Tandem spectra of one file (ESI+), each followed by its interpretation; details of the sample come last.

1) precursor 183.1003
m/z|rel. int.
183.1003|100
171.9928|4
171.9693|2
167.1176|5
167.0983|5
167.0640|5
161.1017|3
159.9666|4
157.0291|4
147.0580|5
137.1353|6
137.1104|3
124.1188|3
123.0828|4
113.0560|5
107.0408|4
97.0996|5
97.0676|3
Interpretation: The ion is C10H15O3+. A better scan would help confirm this. Eluted at 3.3 min.

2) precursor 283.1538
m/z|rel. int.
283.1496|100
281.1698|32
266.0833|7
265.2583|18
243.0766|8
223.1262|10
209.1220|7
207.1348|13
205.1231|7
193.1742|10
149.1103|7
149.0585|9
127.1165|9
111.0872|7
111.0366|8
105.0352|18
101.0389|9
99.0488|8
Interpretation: No confident formula. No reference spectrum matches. Eluted at 3.4 min.

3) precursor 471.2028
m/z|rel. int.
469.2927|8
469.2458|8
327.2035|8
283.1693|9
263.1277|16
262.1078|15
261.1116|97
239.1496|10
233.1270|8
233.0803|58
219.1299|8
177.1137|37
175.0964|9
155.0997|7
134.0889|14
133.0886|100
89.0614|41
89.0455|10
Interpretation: Best ion formula, uncertain: C24H32NaO8+. A better scan would help confirm this. Confidence 0.61. Eluted at 3.4 min.
Fragment ions: 239.1496: C10H23O6+ | 177.1137: C8H17O4+ | 175.0964: C8H15O4+ | 89.0614: C4H9O2+

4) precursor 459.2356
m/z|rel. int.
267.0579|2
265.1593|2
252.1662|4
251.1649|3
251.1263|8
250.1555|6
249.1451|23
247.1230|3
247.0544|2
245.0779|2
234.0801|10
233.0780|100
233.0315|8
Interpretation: Best ion formula, uncertain: C26H35O7+. A better scan would help confirm this. Much of the strong signal is not assigned to this ion. Eluted at 3.4 min.

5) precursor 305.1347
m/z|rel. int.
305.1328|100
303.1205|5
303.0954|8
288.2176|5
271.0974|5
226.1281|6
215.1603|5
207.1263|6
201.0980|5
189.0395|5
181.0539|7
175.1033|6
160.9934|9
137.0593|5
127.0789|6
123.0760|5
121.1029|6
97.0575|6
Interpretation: Best ion formula, uncertain: C15H22NaO5+. Another ion of the same compound would help confirm this. Eluted at 3.4 min.

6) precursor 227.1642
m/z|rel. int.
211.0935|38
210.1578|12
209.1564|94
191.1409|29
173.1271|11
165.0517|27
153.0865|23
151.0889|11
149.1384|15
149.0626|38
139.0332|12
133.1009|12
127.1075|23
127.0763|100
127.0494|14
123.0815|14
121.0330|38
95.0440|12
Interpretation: Best ion formula, uncertain: C13H23O3+. Eluted at 3.5 min.

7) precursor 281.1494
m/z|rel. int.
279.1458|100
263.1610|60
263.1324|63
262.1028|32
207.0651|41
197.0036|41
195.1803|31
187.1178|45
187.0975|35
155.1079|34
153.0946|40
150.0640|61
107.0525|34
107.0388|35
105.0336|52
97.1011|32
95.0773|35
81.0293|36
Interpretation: Best ion formula, uncertain: C19H21O2+. A better scan would help confirm this. Much of the strong signal is not assigned to this ion. Eluted at 3.5 min.

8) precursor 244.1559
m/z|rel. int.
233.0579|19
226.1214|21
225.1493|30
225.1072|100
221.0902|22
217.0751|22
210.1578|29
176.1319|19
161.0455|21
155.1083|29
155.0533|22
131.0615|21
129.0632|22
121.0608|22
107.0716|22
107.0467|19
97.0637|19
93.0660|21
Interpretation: Best ion formula, uncertain: C12H22NO4+. A better scan would help confirm this. Much of the strong signal is not assigned to this ion. Eluted at 3.5 min.

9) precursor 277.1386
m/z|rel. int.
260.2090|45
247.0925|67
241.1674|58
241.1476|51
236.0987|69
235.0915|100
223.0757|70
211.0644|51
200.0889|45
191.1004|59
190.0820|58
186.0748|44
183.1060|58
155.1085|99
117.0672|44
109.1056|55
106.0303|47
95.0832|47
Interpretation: Neutral losses: C3H6 to 235.0915, C3H9NO2 to 186.0748. No confident formula. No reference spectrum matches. Eluted at 3.5 min.

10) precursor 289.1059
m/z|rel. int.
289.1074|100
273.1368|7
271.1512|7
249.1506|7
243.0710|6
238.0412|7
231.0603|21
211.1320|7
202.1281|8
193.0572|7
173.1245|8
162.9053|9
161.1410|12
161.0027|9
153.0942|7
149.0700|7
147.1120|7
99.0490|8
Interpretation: Fragments with one fitting formula: 161.1410 C6H17N4O+. No confident formula. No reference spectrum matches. Eluted at 3.6 min.

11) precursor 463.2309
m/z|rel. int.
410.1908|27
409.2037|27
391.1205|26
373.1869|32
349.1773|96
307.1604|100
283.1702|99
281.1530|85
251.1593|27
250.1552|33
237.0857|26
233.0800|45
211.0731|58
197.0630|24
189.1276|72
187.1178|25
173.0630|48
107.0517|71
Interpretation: Best ion formula, uncertain: C25H35O8+. A better scan would help confirm this. Eluted at 3.6 min.

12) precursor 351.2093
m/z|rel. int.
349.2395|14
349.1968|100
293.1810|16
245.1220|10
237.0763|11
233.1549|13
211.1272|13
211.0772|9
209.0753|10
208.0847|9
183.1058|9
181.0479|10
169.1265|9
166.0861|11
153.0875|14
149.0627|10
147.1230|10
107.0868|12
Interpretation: Best ion formula, uncertain: C18H32NaO5+. A better scan would help confirm this. Eluted at 3.7 min.

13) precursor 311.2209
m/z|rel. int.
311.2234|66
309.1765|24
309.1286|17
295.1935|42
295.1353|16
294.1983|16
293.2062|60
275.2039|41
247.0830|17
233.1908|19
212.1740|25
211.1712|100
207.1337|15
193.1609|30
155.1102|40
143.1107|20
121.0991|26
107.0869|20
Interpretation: Best ion formula, uncertain: C18H31O4+. Eluted at 3.7 min.

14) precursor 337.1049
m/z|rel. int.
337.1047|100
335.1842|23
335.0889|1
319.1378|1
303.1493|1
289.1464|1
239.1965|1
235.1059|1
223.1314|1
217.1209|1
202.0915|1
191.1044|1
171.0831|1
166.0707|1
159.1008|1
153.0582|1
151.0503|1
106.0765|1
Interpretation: Best ion formula, uncertain: C18H18NaO5+. Another ion of the same compound would help confirm this. Eluted at 3.7 min.

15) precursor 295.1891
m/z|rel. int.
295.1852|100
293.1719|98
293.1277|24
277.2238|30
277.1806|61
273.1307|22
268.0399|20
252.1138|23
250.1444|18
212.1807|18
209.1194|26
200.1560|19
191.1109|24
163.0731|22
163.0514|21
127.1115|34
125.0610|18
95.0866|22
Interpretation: Neutral losses: H2O to 277.1806. Ranked ion formulas (unconfirmed): C17H27O4+ (45% of fragment height). Top candidate: [M+H]+ of C17H26O4. Assuming C17H27O4+: main product ions: 277.1806 C17H25O3+, 209.1194 C12H17O3+, 127.1115 C8H15O+, 125.0610 C7H9O2+, 95.0866 C7H11+. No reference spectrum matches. Eluted at 3.8 min.

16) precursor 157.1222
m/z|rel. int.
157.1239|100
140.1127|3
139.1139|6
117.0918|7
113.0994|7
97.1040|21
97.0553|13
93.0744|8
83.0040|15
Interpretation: Ion C9H17O2+, likely [M+H]+ of C9H16O2; structure open. Eluted at 3.8 min.

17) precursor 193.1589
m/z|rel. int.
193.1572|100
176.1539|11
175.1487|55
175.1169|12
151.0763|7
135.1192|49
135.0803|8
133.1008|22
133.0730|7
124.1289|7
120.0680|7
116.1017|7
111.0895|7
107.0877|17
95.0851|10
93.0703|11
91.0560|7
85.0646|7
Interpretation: The ion is C13H21O+. A better scan would help confirm this. Eluted at 3.9 min.

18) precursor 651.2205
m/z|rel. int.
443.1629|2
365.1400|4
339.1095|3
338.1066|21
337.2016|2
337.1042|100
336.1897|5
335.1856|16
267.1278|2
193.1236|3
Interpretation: The ion is C36H36NaO10+. A better scan would help confirm this. Confidence 0.92. Eluted at 3.9 min.

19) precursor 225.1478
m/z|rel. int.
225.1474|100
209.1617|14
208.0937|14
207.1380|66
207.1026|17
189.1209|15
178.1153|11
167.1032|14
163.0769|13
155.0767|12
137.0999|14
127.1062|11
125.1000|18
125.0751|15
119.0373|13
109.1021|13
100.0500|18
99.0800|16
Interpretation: Best ion formula, uncertain: C13H21O3+. Eluted at 4.0 min.

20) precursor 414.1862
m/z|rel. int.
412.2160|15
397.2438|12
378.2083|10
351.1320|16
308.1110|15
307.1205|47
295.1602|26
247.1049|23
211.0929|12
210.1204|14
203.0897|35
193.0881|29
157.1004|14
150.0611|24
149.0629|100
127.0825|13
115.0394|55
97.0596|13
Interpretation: Neutral losses: HCl to 378.2083. No confident formula. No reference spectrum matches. Eluted at 4.2 min.

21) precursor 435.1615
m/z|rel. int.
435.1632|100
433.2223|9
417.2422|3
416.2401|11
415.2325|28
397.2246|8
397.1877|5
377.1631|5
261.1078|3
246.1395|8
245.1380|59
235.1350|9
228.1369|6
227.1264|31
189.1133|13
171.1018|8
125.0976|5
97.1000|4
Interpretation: Fragments with one fitting formula: 125.0976 C8H13O+, 97.1000 C7H13+. No confident formula. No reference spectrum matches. Eluted at 4.3 min.

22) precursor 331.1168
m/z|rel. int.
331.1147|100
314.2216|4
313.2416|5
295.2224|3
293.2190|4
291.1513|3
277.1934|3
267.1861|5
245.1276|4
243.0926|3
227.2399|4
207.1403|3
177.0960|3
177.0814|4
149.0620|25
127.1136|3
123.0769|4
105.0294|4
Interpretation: Best ion formula, uncertain: C18H19O6+. A better scan would help confirm this. Eluted at 4.3 min.

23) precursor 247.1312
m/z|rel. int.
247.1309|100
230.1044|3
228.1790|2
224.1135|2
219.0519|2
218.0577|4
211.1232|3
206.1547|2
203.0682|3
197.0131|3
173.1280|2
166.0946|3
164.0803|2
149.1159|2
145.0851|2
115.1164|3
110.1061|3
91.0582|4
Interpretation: Neutral losses: NH3 to 230.1044. No confident formula. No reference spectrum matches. Eluted at 4.4 min.

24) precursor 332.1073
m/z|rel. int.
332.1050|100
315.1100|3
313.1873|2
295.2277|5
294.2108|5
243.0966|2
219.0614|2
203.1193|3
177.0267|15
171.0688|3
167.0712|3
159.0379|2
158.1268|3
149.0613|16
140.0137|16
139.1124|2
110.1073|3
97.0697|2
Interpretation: Best ion formula, uncertain: C12H24NNaO4PS+. Another ion of the same compound would help confirm this. Eluted at 4.5 min.

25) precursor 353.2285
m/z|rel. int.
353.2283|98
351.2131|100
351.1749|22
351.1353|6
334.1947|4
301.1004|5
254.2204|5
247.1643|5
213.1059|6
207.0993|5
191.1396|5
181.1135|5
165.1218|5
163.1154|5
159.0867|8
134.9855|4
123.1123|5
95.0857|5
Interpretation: Best ion formula, uncertain: C20H33O5+. A better scan would help confirm this. Eluted at 4.5 min.

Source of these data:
Source: Homo sapiens
Acquired on: maXis
Method: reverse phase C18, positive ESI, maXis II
Extract: 80% methanol
Material: skin swab
Treatment: decomposition of donor body outdoors
Clinical group: deceased
Dataset: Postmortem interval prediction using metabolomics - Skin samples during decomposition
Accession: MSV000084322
